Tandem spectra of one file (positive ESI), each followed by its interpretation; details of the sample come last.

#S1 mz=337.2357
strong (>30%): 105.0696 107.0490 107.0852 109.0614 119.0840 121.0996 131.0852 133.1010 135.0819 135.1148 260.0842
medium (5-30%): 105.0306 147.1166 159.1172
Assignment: Ion formula C20H33O4+; adduct and structure open. Much of the strong signal is not assigned to this ion. RT 575 s.

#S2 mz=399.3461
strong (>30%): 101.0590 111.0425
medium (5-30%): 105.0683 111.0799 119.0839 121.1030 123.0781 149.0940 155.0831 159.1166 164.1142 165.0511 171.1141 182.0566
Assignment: Ion C24H47O4+, likely [M+H]+ of C24H46O4; structure open. Much of the strong signal is not assigned to this ion. RT 575 s.

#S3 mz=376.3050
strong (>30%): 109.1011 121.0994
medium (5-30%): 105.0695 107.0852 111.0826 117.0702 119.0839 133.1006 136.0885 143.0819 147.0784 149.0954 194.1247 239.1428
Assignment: Ion formula probably C20H42NO5+. RT 575 s.
Assigned peaks: 105.0695 = C8H9+; 107.0852 = C8H11+; 109.1011 = C8H13+; 117.0702 = C9H9+; 149.0954 = C10H13O+

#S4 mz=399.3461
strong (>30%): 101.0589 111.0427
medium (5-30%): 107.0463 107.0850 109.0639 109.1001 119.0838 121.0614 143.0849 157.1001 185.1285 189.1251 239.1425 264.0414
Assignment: Ion C24H47O4+, likely [M+H]+ of C24H46O4; structure open. Class: Fatty Acyls. RT 576 s.
Assigned peaks: 101.0589 = C5H9O2+; 107.0850 = C8H11+; 109.0639 = C7H9O+; 109.1001 = C8H13+; 111.0427 = C6H7O2+; 143.0849 = C11H11+; 157.1001 = C12H13+

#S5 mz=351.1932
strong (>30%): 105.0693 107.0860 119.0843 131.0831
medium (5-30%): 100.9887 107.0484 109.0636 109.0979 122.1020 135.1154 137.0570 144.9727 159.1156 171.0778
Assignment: Small ions: 159.1156 C12H15+, 119.0843 C9H11+, 107.0484 C7H7O+, 105.0693 C8H9+. RT 577 s.

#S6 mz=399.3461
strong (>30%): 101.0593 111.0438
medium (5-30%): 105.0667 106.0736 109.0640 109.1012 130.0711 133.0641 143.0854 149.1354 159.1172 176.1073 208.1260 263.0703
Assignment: Ion C24H47O4+, likely [M+H]+ of C24H46O4; structure open. RT 577 s.
Assigned peaks: 101.0593 = C5H9O2+; 109.0640 = C7H9O+; 109.1012 = C8H13+; 111.0438 = C6H7O2+; 133.0641 = C9H9O+; 143.0854 = C11H11+

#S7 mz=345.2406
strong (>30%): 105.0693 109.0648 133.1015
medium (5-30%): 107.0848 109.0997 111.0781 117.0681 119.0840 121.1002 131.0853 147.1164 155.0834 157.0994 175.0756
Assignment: Ion formula probably C22H33O3+. RT 578 s.
Structure candidates for C22H32O3 [M+H]+, most likely first: Metenolone acetate, CC(=O)OC1CCC2C3CCC4CC(=O)C=C(C)C4(C)C3CCC12C 23%; none of these 77%
Assigned peaks: 105.0693 = C8H9+; 107.0848 = C8H11+; 109.0648 = C7H9O+; 109.0997 = C8H13+; 119.0840 = C9H11+; 131.0853 = C10H11+; 147.1164 = C11H15+; 157.0994 = C12H13+

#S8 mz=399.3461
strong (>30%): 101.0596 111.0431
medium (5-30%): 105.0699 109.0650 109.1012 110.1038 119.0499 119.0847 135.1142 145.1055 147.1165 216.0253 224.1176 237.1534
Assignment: Ion C24H47O4+, likely [M+H]+ of C24H46O4; structure open. RT 579 s.
Assigned peaks: 101.0596 = C5H9O2+; 105.0699 = C8H9+; 109.0650 = C7H9O+; 109.1012 = C8H13+; 111.0431 = C6H7O2+; 119.0847 = C9H11+; 147.1165 = C11H15+

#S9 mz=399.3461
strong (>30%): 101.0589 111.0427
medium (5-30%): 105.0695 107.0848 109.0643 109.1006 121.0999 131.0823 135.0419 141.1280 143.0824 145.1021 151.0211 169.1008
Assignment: Ion C24H47O4+, likely [M+H]+ of C24H46O4; structure open. RT 579 s.
Assigned peaks: 101.0589 = C5H9O2+; 105.0695 = C8H9+; 107.0848 = C8H11+; 109.0643 = C7H9O+; 109.1006 = C8H13+; 111.0427 = C6H7O2+

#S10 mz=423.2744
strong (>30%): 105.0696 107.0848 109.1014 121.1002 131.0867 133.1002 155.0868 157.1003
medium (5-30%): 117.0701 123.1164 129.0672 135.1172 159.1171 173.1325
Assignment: Ion formula probably C24H39O6+. RT 580 s.
Assigned peaks: 105.0696 = C8H9+; 107.0848 = C8H11+; 109.1014 = C8H13+; 117.0701 = C9H9+; 123.1164 = C9H15+; 157.1003 = C12H13+; 173.1325 = C13H17+

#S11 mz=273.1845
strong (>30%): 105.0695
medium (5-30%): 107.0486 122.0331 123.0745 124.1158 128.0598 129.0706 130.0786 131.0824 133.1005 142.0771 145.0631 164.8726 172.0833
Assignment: Ion formula probably C18H25O2+. RT 580 s.
Assigned peaks: 105.0695 = C8H9+; 107.0486 = C7H7O+; 142.0771 = C11H10+•; 145.0631 = C10H9O+

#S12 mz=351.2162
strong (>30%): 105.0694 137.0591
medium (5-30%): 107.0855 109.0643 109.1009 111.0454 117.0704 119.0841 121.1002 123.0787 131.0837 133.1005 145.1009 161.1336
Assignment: Ion C20H31O5+, likely [M+H]+ of C20H30O5; structure open. RT 581 s.
Assigned peaks: 105.0694 = C8H9+; 107.0855 = C8H11+; 109.0643 = C7H9O+; 109.1009 = C8H13+; 119.0841 = C9H11+; 137.0591 = C8H9O2+; 145.1009 = C11H13+

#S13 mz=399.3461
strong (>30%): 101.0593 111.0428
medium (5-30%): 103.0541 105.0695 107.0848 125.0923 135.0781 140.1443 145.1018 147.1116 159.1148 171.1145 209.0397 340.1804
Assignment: Ion C24H47O4+, likely [M+H]+ of C24H46O4; structure open. RT 581 s.
Assigned peaks: 101.0593 = C5H9O2+; 103.0541 = C8H7+; 105.0695 = C8H9+; 107.0848 = C8H11+; 111.0428 = C6H7O2+

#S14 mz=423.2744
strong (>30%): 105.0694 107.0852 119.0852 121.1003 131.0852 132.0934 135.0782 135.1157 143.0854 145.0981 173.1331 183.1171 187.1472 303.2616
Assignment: Ion formula probably C24H39O6+. RT 582 s.
Assigned peaks: 105.0694 = C8H9+; 107.0852 = C8H11+; 119.0852 = C9H11+; 131.0852 = C10H11+; 132.0934 = C10H12+•; 135.1157 = C10H15+; 143.0854 = C11H11+; 187.1472 = C14H19+

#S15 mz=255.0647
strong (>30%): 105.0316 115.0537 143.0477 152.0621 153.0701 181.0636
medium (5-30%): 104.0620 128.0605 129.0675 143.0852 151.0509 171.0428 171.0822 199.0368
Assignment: Ion C15H11O4+, likely [M+H]+ of C15H10O4; structure open. RT 582 s.
Assigned peaks: 115.0537 = C9H7+; 128.0605 = C10H8+•; 143.0477 = C10H7O+; 152.0621 = C12H8+•; 153.0701 = C12H9+; 171.0428 = C11H7O2+ (C4H4O2 lost); 181.0636 = C13H9O+ (C2H2O3 lost)

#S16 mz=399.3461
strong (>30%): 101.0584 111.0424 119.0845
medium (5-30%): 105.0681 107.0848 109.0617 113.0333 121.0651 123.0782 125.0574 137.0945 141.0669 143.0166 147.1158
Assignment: Ion formula probably C24H47O4+. Much of the strong signal is not assigned to this ion. RT 583 s.

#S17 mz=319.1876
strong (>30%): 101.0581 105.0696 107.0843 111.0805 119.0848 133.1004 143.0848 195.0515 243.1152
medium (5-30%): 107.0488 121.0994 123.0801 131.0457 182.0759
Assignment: Ion formula probably C17H28NaO4+. RT 583 s.
Assigned peaks: 105.0696 = C8H9+; 107.0488 = C7H7O+; 107.0843 = C8H11+; 111.0805 = C7H11O+; 119.0848 = C9H11+; 123.0801 = C8H11O+; 131.0457 = C7H8NaO+; 143.0848 = C11H11+

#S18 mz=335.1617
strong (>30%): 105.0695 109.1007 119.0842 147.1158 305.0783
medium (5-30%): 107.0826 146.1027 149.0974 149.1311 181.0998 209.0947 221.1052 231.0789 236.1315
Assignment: Small ions: 147.1158 C11H15+, 109.1007 C8H13+, 105.0695 C8H9+. RT 584 s.

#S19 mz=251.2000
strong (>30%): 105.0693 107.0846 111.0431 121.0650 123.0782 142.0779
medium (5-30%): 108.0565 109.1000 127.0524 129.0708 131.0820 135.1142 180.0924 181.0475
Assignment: Ion formula probably C16H27O2+. RT 584 s.

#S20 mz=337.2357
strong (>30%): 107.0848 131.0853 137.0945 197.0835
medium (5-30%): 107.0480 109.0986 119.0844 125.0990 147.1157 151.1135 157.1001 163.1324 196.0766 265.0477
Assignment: Ion formula probably C20H33O4+. Much of the strong signal is not assigned to this ion. RT 586 s.

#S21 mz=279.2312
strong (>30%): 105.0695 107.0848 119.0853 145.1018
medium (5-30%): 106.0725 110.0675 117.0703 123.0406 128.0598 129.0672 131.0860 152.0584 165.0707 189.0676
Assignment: Ion C18H31O2+, likely [M+H]+ of C18H30O2; structure open. RT 587 s.

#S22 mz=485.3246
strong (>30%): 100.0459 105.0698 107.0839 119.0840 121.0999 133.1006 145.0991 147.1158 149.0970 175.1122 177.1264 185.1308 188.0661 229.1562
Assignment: Ion formula C30H45O5+; adduct and structure open. RT 589 s.

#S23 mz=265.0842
strong (>30%): 105.0325 133.0285 165.0696 166.0771 189.0688 194.0723 219.0791
medium (5-30%): 145.0270 178.0761 179.0859 190.0768 191.0845 193.0630 247.0734
Assignment: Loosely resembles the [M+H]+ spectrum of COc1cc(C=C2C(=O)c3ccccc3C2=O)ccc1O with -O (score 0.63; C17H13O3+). Losses from the precursor: H2O to 247.0734, CH2O2 to 219.0791, C2H2O3 to 191.0845. Small ions: 165.0696 C13H9+. RT 589 s.

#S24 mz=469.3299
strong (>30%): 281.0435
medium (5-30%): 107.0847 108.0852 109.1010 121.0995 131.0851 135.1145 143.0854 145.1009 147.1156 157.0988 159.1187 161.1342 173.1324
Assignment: Ion formula C30H45O4+; adduct and structure open. Much of the strong signal is not assigned to this ion. RT 591 s.

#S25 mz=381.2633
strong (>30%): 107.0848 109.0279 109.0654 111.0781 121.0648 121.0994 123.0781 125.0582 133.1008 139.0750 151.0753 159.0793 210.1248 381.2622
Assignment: Ion formula probably C22H37O5+. RT 591 s.
Assigned peaks: 107.0848 = C8H11+; 109.0279 = C6H5O2+; 121.0648 = C8H9O+; 125.0582 = C7H9O2+; 139.0750 = C8H11O2+; 151.0753 = C9H11O2+; 159.0793 = C11H11O+; 210.1248 = C12H18O3+•; 381.2622 = C22H37O5+ precursor

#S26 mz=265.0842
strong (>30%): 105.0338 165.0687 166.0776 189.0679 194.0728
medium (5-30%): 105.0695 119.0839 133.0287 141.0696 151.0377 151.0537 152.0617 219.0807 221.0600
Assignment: Small ions: 141.0696 C11H9+, 105.0695 C8H9+. RT 592 s.

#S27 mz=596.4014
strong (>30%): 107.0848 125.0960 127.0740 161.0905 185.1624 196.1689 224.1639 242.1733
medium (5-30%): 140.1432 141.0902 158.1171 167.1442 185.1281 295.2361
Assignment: Small ions: 158.1171 C8H16NO2+, 141.0902 C8H13O2+, 140.1432 C9H18N+, 125.0960 C8H13O+, 107.0848 C8H11+. RT 592 s.

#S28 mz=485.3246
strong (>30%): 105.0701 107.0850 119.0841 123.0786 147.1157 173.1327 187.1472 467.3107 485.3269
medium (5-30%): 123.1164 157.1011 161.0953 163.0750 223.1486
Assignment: Small ions: 147.1157 C11H15+, 123.1164 C9H15+, 107.0850 C8H11+. RT 593 s.

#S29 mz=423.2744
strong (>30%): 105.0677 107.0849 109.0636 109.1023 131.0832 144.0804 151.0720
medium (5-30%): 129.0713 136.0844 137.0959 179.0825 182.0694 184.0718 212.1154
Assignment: Ion formula probably C24H39O6+. A better scan would help confirm this. RT 594 s.

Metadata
Source: Oldenlandia diffusa
MS platform: 6545 Q-TOF LC/MS
Preparation in this study: 50% ethanol extract; LC-Q-TOF (Agilent 6545), positive ion mode, data-dependent acquisition.
Extract: 50% ethanol
Material: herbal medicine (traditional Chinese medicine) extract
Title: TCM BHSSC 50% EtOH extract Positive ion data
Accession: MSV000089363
